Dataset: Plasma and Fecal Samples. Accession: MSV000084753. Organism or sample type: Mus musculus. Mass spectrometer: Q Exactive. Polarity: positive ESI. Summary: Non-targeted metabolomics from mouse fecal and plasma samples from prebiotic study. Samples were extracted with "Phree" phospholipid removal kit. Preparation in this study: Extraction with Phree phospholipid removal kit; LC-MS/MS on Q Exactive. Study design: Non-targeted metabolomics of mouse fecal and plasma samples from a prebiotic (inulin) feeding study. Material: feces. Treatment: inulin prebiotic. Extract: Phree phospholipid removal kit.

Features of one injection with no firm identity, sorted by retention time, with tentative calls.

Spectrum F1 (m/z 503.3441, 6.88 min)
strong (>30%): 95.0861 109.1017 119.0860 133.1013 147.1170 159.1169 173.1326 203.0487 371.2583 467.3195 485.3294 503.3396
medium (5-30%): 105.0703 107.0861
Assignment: Small ions: 173.1326 C13H17+, 159.1169 C12H15+, 147.1170 C11H15+, 133.1013 C10H13+, 119.0860 C9H11+, 109.1017 C8H13+, 107.0861 C8H11+, 105.0703 C8H9+, 95.0861 C7H11+.

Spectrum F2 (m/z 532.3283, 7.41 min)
strong (>30%): 81.0706 [C6H9+] 95.0862 [C7H11+] 109.1016 [C8H13+] 127.1122 [C8H15O+] 251.1796 [C19H23+] 255.2113 [C19H27+] 338.3422 [C22H44NO+] 363.3049 381.3153 399.3270
medium (5-30%): 93.0701 [C7H9+] 107.0859 [C8H11+] 225.1642 [C17H21+] 514.3361
Assignment: Best ion formula, uncertain: C27H50NO7S+.

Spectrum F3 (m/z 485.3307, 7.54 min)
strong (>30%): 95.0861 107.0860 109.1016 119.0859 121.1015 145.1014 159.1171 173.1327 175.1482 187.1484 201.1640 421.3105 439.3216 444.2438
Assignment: Small ions: 173.1327 C13H17+, 159.1171 C12H15+, 145.1014 C11H13+, 121.1015 C9H13+, 119.0859 C9H11+, 109.1016 C8H13+, 107.0860 C8H11+, 95.0861 C7H11+.

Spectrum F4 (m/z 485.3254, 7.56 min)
strong (>30%): 81.0706 [C6H9+] 95.0861 [C7H11+] 107.0860 [C8H11+] 109.1016 [C8H13+] 119.0860 [C9H11+] 145.1013 [C11H13+] 159.1169 [C12H15+] 173.1327 [C13H17+] 175.1481 [C13H19+] 187.1482 [C14H19+] 201.1639 [C15H21+] 444.2428 467.3176 [C30H43O4+ (H2O lost)] 485.3290 [C30H45O5+ (precursor)]
Assignment: C30H45O5+; most likely C30H44O5 as [M+H]+. No structure assigned.

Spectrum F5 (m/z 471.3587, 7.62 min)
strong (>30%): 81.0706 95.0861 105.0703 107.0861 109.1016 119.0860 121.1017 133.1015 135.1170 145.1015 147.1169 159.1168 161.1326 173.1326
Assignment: Tentative formulas, best first: C29H47N2O3+ (score 0.76, explains 96%). The first would be C29H46N2O3 as [M+H]+. Assuming C29H47N2O3+: fragments: 173.1326 C13H17+, 161.1326 C12H17+, 159.1168 C12H15+, 147.1169 C11H15+, 145.1015 C11H13+, 135.1170 C10H15+, 133.1015 C10H13+, 121.1017 C9H13+, 119.0860 C9H11+, 109.1016 C8H13+, 107.0861 C8H11+, 105.0703 C8H9+, 95.0861 C7H11+, 81.0706 C6H9+.

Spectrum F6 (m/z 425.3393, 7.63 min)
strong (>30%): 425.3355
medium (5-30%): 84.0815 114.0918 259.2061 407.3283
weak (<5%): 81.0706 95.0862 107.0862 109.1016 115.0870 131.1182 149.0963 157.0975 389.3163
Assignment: Tentative formulas, best first: C24H45N2O4+ (score 0.73, explains 94%). The first would be C24H44N2O4 as [M+H]+. Assuming C24H45N2O4+: fragment formulas: 407.3283 C24H43N2O3+, 389.3163 C24H41N2O2+, 157.0975 C7H13N2O2+, 149.0963 C10H13O+, 131.1182 C6H15N2O+, 115.0870 C5H11N2O+, 114.0918 C6H12NO+, 109.1016 C8H13+, 107.0862 C8H11+, 95.0862 C7H11+, 84.0815 C5H10N+, 81.0706 C6H9+. Precursor loses H2O to 407.3283.

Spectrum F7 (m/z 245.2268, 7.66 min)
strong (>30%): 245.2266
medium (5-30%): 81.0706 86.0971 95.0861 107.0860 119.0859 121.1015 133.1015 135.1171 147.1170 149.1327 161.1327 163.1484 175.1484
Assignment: Small ions: 163.1484 C12H19+, 161.1327 C12H17+, 149.1327 C11H17+, 147.1170 C11H15+, 135.1171 C10H15+, 133.1015 C10H13+, 121.1015 C9H13+, 119.0859 C9H11+, 107.0860 C8H11+, 95.0861 C7H11+, 81.0706 C6H9+.

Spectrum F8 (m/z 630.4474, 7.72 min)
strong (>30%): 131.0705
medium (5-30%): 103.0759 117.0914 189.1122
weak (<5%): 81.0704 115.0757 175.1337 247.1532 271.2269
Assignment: Tentative formulas, best first: C36H60N3O6+ (score 0.45, explains 100%). Small ions: 131.0705 C6H11O3+, 117.0914 C6H13O2+, 103.0759 C5H11O2+.

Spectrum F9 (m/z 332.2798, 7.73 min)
strong (>30%): 109.1016 [C8H13+] 155.1067 [C9H15O2+] 173.1174 [C9H17O3+]
medium (5-30%): 95.0861 [C7H11+] 279.2315 [C18H31O2+ (2 H2O + NH3 lost)]
weak (<5%): 81.0706 [C6H9+] 83.0862 [C6H11+] 119.0859 137.0962
Assignment: C18H38NO4+; most likely C18H34O4 as [M+NH4]+. No structure assigned. Likely class: Fatty Acyls.

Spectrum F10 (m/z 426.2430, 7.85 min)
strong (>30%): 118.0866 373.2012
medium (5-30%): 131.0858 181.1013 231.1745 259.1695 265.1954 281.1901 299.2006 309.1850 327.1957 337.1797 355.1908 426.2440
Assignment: Small ions: 131.0858 C10H11+, 118.0866 C5H12NO2+.

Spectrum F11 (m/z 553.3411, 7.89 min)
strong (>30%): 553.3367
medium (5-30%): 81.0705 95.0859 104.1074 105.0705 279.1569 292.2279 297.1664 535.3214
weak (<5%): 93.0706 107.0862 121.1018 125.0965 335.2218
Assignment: Small ions: 125.0965 C8H13O+, 121.1018 C9H13+, 107.0862 C8H11+, 105.0705 C8H9+, 104.1074 C5H14NO+, 95.0859 C7H11+, 93.0706 C7H9+, 81.0705 C6H9+.

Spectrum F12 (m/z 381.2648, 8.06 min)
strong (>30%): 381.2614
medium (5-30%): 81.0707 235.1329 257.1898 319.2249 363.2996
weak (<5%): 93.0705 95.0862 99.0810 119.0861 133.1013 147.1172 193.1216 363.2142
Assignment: Small ions: 147.1172 C11H15+, 133.1013 C10H13+, 119.0861 C9H11+, 99.0810 C6H11O+, 95.0862 C7H11+, 93.0705 C7H9+, 81.0707 C6H9+.

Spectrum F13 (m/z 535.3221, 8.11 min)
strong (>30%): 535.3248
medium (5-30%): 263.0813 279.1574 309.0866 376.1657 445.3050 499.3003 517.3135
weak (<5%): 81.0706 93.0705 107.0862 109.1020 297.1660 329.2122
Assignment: Precursor loses H2O to 517.3135, 2 H2O to 499.3003. Small ions: 109.1020 C8H13+, 107.0862 C8H11+, 93.0705 C7H9+, 81.0706 C6H9+.

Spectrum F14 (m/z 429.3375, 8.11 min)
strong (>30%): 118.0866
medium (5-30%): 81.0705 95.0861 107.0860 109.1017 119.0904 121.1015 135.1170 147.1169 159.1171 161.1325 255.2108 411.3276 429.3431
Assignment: Composition C28H45O3+; not identified further. Much of the strong signal is not assigned to this ion.

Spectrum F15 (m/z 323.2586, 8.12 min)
strong (>30%): 81.0706 [C6H9+] 83.0862 [C6H11+] 93.0705 [C7H9+] 95.0861 [C7H11+] 107.0860 [C8H11+] 109.1016 [C8H13+] 121.1015 [C9H13+] 137.0963 [C9H13O+] 149.1326 [C11H17+] 165.0912 [C10H13O2+] 193.1225 [C12H17O2+] 305.2466 323.2577 [C20H35O3+ (precursor)]
medium (5-30%): 109.0652 [C7H9O+]
Assignment: Composition C20H35O3+; not identified further.

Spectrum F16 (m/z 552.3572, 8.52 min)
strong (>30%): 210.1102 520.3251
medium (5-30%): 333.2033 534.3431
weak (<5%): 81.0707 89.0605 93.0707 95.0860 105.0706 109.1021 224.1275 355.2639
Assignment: Best ion formula, uncertain: C27H53NO8P+. What was isolated is the M+2 isotope of that ion.

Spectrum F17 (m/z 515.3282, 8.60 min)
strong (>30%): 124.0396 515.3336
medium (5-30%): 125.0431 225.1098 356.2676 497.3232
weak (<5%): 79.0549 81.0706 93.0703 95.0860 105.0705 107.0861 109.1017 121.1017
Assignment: Small ions: 124.0396 C6H6NO2+, 121.1017 C9H13+, 109.1017 C8H13+, 107.0861 C8H11+, 105.0705 C8H9+, 95.0860 C7H11+, 93.0703 C7H9+, 81.0706 C6H9+, 79.0549 C6H7+.

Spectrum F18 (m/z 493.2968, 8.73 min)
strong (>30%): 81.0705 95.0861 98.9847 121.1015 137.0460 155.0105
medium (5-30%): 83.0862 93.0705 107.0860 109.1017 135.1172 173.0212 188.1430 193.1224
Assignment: Small ions: 137.0460 C5H5N4O+, 135.1172 C10H15+, 121.1015 C9H13+, 109.1017 C8H13+, 107.0860 C8H11+, 95.0861 C7H11+, 93.0705 C7H9+, 83.0862 C6H11+, 81.0705 C6H9+.

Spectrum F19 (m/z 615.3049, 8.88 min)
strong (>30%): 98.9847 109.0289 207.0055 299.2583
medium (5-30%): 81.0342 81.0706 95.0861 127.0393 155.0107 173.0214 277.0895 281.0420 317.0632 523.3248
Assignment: Small ions: 127.0393 C6H7O3+, 109.0289 C6H5O2+, 95.0861 C7H11+, 81.0706 C6H9+, 81.0342 C5H5O+.

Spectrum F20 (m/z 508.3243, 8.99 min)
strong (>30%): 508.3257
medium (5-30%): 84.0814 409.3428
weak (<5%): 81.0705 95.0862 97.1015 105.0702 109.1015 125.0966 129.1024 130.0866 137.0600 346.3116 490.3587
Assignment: Tentative formulas, best first: C26H47NNaO7+ (score 0.12, explains 84%). Small ions: 130.0866 C6H12NO2+, 129.1024 C6H13N2O+, 125.0966 C8H13O+, 109.1015 C8H13+, 105.0702 C8H9+, 97.1015 C7H13+, 95.0862 C7H11+, 84.0814 C5H10N+, 81.0705 C6H9+.

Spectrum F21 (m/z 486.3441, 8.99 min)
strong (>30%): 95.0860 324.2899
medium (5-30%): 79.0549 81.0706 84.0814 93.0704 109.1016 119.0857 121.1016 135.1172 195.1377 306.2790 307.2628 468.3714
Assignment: Tentative formulas, best first: C26H48NO7+ (score 0.39, explains 96%). Small ions: 135.1172 C10H15+, 121.1016 C9H13+, 119.0857 C9H11+, 109.1016 C8H13+, 95.0860 C7H11+, 93.0704 C7H9+, 84.0814 C5H10N+, 81.0706 C6H9+, 79.0549 C6H7+.

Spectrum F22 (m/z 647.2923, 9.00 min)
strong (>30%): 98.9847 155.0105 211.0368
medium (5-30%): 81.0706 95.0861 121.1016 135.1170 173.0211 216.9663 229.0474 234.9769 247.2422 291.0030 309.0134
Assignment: Small ions: 135.1170 C10H15+, 121.1016 C9H13+, 95.0861 C7H11+, 81.0706 C6H9+.

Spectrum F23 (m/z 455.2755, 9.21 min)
strong (>30%): 98.9847 [H4O4P+] 155.0105 [C3H8O5P+]
medium (5-30%): 83.0862 [C6H11+] 97.1018 [C7H13+] 173.0211 [C3H10O6P+] 229.0473 [C6H14O7P+]
weak (<5%): 81.0705 95.0861 109.1016 111.1172
Assignment: A weak lead: LPG O-15:1, C21H43O8P, [M+H]+.

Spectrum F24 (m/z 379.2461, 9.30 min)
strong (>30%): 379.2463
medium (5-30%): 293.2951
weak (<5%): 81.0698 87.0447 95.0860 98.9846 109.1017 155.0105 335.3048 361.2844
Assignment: Small ions: 95.0860 C7H11+, 87.0447 C4H7O2+, 81.0698 C6H9+.

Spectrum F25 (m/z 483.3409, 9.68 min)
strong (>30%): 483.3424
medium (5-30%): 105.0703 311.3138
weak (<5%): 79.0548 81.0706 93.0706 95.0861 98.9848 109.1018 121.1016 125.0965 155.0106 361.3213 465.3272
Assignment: Small ions: 125.0965 C8H13O+, 121.1016 C9H13+, 109.1018 C8H13+, 105.0703 C8H9+, 95.0861 C7H11+, 93.0706 C7H9+, 81.0706 C6H9+, 79.0548 C6H7+.

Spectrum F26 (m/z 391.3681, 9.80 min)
strong (>30%): 335.3058 [C21H39N2O+ (C4H8 lost)] 391.3687 [C25H47N2O+ (precursor)]
medium (5-30%): 264.2404 317.2953 [C21H37N2+ (C4H10O lost)] 321.2902 [C20H37N2O+ (C5H10 lost)] 324.2615
weak (<5%): 81.0705 [C6H9+] 95.0861 [C7H11+] 149.0235 246.2298 282.2508 303.2796 [C20H35N2+ (C5H12O lost)] 355.2632 373.3572 [C25H45N2+ (H2O lost)]
Assignment: Best ion formula, uncertain: C25H47N2O+.

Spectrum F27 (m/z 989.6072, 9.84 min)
strong (>30%): 98.9847 [H4O4P+] 155.0105 [C3H8O5P+] 173.0212 [C3H10O6P+]
medium (5-30%): 81.0706 [C6H9+] 95.0862 [C7H11+] 97.1018 [C7H13+] 109.1015 [C8H13+] 229.0473 [C6H14O7P+] 247.0582 [C6H16O8P+] 495.3083 [C24H48O8P+]
weak (<5%): 83.0863 [C6H11+] 123.1171 989.6093 [C48H95O16P2+ (precursor)]
Assignment: Best ion formula, uncertain: C48H95O16P2+. This ion alone may not settle the call.

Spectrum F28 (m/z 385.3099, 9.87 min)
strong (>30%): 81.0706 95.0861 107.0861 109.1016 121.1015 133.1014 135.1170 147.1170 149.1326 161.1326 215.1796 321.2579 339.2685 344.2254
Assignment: Precursor loses C2H6O to 339.2685. Small ions: 161.1326 C12H17+, 149.1326 C11H17+, 147.1170 C11H15+, 135.1170 C10H15+, 133.1014 C10H13+, 121.1015 C9H13+, 109.1016 C8H13+, 107.0861 C8H11+, 95.0861 C7H11+, 81.0706 C6H9+.

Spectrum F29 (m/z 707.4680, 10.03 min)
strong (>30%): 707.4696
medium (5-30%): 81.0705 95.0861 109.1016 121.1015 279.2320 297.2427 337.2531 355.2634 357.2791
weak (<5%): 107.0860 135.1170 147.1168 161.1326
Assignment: Tentative formulas, best first: C47H63O5+ (score 0.64, explains 96%); C35H67N2O12+ (score 0.16, explains 96%). The first would be C47H62O5 as [M+H]+. Assuming C47H63O5+: fragment formulas: 357.2791 C24H37O2+, 355.2634 C24H35O2+, 337.2531 C24H33O+, 297.2427 C18H33O3+, 279.2320 C18H31O2+, 161.1326 C12H17+, 147.1168 C11H15+, 135.1170 C10H15+, 121.1015 C9H13+, 109.1016 C8H13+, 107.0860 C8H11+, 95.0861 C7H11+, 81.0705 C6H9+.
